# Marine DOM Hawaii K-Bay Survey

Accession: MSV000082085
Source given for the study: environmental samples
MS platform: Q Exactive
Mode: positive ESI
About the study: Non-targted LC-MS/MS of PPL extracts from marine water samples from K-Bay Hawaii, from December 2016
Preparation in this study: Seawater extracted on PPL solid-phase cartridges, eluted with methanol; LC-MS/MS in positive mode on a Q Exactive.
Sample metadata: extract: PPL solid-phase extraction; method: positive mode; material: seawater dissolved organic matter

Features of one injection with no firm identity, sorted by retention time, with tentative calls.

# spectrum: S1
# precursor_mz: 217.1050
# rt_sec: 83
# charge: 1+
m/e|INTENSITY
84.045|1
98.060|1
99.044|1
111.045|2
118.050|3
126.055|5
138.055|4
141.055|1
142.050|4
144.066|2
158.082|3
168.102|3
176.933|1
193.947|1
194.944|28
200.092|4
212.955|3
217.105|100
Reads as inorganic or metal-containing ion. This scan alone may not settle the call.

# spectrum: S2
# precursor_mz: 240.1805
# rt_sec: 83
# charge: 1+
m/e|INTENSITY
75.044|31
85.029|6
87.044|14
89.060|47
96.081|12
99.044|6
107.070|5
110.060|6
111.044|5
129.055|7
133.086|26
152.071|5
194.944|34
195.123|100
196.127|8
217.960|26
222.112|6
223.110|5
Ion C10H26NO5+, likely [M+NH4]+ of C10H22O5; structure open. Likely class: Organooxygen compounds. This scan alone may not settle the call.
Peak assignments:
75.044 = C3H7O2+
85.029 = C4H5O2+
87.044 = C4H7O2+
89.060 = C4H9O2+
99.044 = C5H7O2+
107.070 = C4H11O3+
111.044 = C6H7O2+
129.055 = C6H9O3+
195.123 = C8H19O5+
Structure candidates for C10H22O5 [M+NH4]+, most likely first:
3,6,9,12-Tetraoxatetradecan-1-ol, CCOCCOCCOCCOCCO, p=39%
none of these, p=61%

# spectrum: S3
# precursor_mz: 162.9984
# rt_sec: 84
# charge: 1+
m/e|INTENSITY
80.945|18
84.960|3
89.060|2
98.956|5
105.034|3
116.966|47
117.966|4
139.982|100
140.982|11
Reads as inorganic or metal-containing ion.

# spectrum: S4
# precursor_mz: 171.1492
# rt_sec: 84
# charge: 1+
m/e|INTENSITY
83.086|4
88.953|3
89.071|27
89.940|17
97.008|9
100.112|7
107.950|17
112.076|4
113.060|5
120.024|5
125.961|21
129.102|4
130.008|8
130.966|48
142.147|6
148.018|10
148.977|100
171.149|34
Best ion formula, uncertain: C9H19N2O+. Much of the strong signal is not assigned to this ion.

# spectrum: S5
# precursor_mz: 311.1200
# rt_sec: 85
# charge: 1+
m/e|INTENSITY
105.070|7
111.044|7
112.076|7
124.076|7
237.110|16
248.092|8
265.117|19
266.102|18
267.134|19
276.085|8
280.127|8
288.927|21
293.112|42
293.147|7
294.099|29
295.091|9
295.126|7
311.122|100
Precursor loses H2O + NH3 to 276.085. Fragments with one fitting formula: 105.070 C8H9+. No formula scored well. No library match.

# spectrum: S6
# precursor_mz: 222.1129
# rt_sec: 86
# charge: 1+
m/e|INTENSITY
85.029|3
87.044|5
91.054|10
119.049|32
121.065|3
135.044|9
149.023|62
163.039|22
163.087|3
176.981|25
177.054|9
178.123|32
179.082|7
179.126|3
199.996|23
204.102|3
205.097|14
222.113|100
Best ion formula, uncertain: C12H16NO3+.
Peak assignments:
85.029 = C4H5O2+
87.044 = C4H7O2+
91.054 = C7H7+
119.049 = C8H7O+
121.065 = C8H9O+
135.044 = C8H7O2+
149.023 = C8H5O3+
163.039 = C9H7O3+
177.054 = C10H9O3+
178.123 = C11H16NO+
204.102 = C12H14NO2+
222.113 = precursor

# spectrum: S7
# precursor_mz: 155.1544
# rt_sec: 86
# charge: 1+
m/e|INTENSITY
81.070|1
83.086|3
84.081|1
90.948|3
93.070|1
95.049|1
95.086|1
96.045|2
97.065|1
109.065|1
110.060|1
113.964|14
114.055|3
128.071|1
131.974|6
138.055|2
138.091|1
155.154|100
Fragments with one fitting formula: 95.086 C7H11+, 84.081 C5H10N+, 83.086 C6H11+, 81.070 C6H9+. No formula scored well. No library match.

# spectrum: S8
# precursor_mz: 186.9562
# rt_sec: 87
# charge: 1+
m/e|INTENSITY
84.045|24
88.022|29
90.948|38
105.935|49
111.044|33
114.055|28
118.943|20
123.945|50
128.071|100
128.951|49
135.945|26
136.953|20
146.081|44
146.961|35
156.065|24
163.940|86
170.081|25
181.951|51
Likely iron adduct ion: FeC4H5NO4+.

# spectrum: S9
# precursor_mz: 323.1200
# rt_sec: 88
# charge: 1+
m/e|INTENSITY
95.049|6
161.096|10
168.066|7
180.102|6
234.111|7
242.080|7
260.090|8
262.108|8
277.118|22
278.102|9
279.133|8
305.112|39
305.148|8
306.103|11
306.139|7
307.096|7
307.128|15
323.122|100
Formula candidates: C13H20N2NaO6+ (72% of fragment height). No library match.

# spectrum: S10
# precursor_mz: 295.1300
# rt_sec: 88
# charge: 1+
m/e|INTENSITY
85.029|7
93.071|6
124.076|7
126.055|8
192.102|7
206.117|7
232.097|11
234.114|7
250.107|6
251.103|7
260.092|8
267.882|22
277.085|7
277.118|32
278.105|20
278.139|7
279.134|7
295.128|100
Best ion formula, uncertain: C14H19N2O5+. This scan alone may not settle the call.
Peak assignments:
85.029 = C4H5O2+
93.071 = C7H9+
124.076 = C7H10NO+
126.055 = C6H8NO2+
192.102 = C11H14NO2+
206.117 = C12H16NO2+
232.097 = C13H14NO3+
234.114 = C13H16NO3+
250.107 = C13H16NO4+
251.103 = C12H15N2O4+
260.092 = C14H14NO4+
277.118 = C14H17N2O4+
295.128 = precursor

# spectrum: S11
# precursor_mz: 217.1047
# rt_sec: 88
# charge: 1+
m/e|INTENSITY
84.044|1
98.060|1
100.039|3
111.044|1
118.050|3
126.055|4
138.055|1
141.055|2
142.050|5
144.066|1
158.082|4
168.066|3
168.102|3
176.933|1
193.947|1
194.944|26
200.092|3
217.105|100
Reads as inorganic or metal-containing ion. This scan alone may not settle the call.

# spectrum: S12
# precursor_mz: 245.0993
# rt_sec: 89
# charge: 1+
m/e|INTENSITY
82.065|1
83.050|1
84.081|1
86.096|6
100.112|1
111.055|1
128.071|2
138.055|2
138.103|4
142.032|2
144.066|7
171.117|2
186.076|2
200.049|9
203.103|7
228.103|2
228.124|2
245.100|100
Fragments with one fitting formula: 171.117 C13H15+, 111.055 C5H7N2O+, 86.096 C5H12N+, 84.081 C5H10N+, 82.065 C5H8N+. Possible markers: 86.096 (leucine or isoleucine immonium), 84.081 (lysine or pipecolate immonium). No formula scored well. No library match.

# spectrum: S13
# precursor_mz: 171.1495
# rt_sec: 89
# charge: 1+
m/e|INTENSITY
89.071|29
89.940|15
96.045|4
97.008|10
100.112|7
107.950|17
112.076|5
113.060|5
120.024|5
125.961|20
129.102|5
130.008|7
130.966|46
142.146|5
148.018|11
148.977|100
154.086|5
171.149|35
Best ion formula, uncertain: C9H19N2O+. Much of the strong signal is not assigned to this ion.

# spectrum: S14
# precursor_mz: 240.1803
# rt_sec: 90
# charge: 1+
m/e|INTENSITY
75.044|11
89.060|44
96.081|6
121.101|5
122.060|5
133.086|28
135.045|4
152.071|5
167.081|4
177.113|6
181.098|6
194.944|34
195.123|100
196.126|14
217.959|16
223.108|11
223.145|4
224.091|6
Ion C10H26NO5+, likely [M+NH4]+ of C10H22O5; structure open. Likely class: Organooxygen compounds. This scan alone may not settle the call.
Peak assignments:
75.044 = C3H7O2+
89.060 = C4H9O2+
121.101 = C9H13+
177.113 = C8H17O4+
195.123 = C8H19O5+
Structure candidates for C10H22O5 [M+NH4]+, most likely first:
3,6,9,12-Tetraoxatetradecan-1-ol, CCOCCOCCOCCOCCO, p=39%
none of these, p=61%

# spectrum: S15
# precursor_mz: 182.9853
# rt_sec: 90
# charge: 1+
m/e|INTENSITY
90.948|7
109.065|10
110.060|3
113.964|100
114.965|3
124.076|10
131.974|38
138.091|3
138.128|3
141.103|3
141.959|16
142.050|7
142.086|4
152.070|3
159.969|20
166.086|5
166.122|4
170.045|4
Reads as inorganic or metal-containing ion.
